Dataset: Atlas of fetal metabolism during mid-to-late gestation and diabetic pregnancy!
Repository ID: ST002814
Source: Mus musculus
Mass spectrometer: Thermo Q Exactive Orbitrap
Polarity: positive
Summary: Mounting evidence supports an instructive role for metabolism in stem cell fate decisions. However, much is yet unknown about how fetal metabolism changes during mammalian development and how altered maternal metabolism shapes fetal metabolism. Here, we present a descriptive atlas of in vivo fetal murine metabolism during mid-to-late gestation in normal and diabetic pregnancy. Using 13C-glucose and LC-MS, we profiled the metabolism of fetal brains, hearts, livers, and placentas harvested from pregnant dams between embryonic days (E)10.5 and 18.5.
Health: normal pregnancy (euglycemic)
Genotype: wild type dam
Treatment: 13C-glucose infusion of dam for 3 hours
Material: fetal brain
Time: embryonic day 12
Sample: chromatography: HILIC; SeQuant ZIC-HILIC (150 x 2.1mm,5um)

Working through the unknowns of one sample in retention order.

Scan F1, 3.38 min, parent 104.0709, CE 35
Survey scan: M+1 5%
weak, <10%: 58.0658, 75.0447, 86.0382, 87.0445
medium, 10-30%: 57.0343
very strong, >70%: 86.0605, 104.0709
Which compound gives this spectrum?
[M+H]+ of C4H9NO2; a weak lead is 3-aminoisobutanoic acid, CC(CN)C(=O)O or something close to it. Confidence 0.70.
Possible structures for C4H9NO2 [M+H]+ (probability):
  3-aminoisobutanoic acid, CC(CN)C(=O)O, p=40%
  something else, p=60%

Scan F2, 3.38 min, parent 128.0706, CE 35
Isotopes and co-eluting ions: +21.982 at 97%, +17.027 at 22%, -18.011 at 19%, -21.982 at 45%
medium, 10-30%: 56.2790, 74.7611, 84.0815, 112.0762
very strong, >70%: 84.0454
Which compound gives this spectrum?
Ion formula C6H10NO2+; adduct and structure open. Confidence 0.99.

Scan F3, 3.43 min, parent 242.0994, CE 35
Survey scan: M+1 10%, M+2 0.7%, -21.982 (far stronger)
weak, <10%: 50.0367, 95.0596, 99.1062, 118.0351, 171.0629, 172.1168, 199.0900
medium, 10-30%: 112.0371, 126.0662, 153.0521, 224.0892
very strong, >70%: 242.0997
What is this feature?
[M+Na]+ of C9H17NO5; best candidate, uncertain: pantothenic acid, CC(C)(CO)C(O)C(=O)NCCC(=O)O. Confidence 0.59.
Possible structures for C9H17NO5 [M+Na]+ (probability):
  pantothenic acid, CC(C)(CO)C(O)C(=O)NCCC(=O)O, p=59%
  CC(C)(CO)C(O)C(=O)OCCC(N)=O, p=7%
  3-[(2,4-dihydroxy-4-methylpentanoyl)amino]propanoic acid, CC(C)(O)CC(O)C(=O)NCCC(=O)O, p=5%
  2-[(2,4-dihydroxy-3,3-dimethylbutanoyl)amino]propanoic acid, CC(NC(=O)C(O)C(C)(C)CO)C(=O)O, p=3%
  something else, p=26%

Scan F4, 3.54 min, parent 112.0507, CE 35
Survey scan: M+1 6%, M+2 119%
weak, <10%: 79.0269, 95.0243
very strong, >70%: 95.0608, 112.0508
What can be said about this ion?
Ion formula C4H6N3O+; adduct and structure open. A better scan would help confirm this.

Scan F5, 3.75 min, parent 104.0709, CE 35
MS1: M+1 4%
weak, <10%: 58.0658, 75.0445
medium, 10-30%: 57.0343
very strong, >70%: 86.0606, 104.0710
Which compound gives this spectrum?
[M+H]+ of C4H9NO2; a weak lead is 3-aminoisobutanoic acid, CC(CN)C(=O)O or something close to it. Confidence 0.70.
Possible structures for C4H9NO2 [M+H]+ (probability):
  3-aminoisobutanoic acid, CC(CN)C(=O)O, p=40%
  something else, p=60%

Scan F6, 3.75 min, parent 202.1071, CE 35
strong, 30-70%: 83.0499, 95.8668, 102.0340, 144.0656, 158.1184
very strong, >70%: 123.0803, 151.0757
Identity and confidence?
Best ion formula, uncertain: C9H16NO4+. Confidence 0.50. The spectrum may be mixed.

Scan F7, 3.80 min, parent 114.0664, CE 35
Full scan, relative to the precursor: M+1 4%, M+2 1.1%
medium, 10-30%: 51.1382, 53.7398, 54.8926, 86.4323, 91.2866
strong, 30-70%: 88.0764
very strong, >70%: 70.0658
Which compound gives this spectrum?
Best ion formula, uncertain: C4H8N3O+. A better scan would help confirm this. Some main peaks are unassigned, so the spectrum may be mixed.

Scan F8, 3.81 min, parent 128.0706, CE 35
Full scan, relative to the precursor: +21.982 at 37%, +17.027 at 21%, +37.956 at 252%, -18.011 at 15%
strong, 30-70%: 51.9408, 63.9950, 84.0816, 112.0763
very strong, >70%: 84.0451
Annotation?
Likely formula C6H9NO2 ([M+H]+, ion C6H10NO2+). Confidence 0.81.

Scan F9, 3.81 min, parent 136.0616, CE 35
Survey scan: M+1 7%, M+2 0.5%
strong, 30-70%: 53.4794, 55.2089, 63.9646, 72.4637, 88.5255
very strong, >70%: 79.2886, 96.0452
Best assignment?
Best ion formula, uncertain: C5H6N5+. A better scan would help confirm this. Some main peaks are unassigned, so the spectrum may be mixed.

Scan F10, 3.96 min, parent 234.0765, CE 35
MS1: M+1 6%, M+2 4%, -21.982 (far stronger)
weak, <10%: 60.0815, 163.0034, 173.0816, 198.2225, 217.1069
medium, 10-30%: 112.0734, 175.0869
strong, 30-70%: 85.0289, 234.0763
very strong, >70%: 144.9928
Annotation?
[M+Na]+ of C7H17NO4S; best candidate, uncertain: C[N+](C)(CCO)CCCS(=O)(=O)[O-]. Likely class: Organic sulfonic acids and derivatives. Confidence 0.57.
Possible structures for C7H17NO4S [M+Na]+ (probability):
  C[N+](C)(CCO)CCCS(=O)(=O)[O-], p=57%
  something else, p=43%

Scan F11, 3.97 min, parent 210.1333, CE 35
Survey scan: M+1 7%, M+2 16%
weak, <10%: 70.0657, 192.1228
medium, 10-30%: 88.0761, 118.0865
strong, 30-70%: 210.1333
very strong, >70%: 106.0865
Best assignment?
[M+H]+ of C8H19NO5, probably bis-tris, OCCN(CCO)C(CO)(CO)CO. Confidence 0.87.
Possible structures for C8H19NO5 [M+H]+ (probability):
  bis-tris, OCCN(CCO)C(CO)(CO)CO, p=87%
  something else, p=13%

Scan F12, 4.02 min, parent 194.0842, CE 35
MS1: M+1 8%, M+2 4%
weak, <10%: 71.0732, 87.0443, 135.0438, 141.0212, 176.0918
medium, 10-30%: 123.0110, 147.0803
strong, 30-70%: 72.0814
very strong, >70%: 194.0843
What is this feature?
Best ion formula, uncertain: C7H16NO3S+. Confidence 0.77.

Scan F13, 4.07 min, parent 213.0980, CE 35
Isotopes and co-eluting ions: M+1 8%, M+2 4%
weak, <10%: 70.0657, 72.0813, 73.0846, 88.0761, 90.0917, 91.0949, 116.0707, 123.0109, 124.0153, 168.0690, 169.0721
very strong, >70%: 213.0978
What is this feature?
Ion formula C7H18NO4S+; adduct and structure open. Likely class: Organic sulfonic acids and derivatives. What was isolated is the M+1 isotope of that ion. Confidence 0.98.

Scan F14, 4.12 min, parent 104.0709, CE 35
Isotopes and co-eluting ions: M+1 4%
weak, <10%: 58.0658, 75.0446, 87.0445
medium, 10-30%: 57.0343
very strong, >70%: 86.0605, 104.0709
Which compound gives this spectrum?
[M+H]+ of C4H9NO2; a weak lead is 3-aminoisobutanoic acid, CC(CN)C(=O)O or something close to it. Confidence 0.70.
Possible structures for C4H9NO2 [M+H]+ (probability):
  3-aminoisobutanoic acid, CC(CN)C(=O)O, p=40%
  something else, p=60%

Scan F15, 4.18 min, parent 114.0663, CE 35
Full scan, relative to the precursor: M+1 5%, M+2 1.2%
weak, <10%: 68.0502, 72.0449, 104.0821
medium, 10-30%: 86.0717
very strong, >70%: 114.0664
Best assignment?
[M+H]+ of C4H7N3O; best candidate, uncertain: Creatinine, CN1CC(=O)NC1=N. Likely class: Carboxylic acids and derivatives. Confidence 0.59.
Possible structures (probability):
  Creatinine, CN1CC(=O)NC1=N as [M+H]+, p=59%
  Creatine, CN(CC(=O)O)C(=N)N as [M+H-H2O]+, p=5%
  something else, p=36%
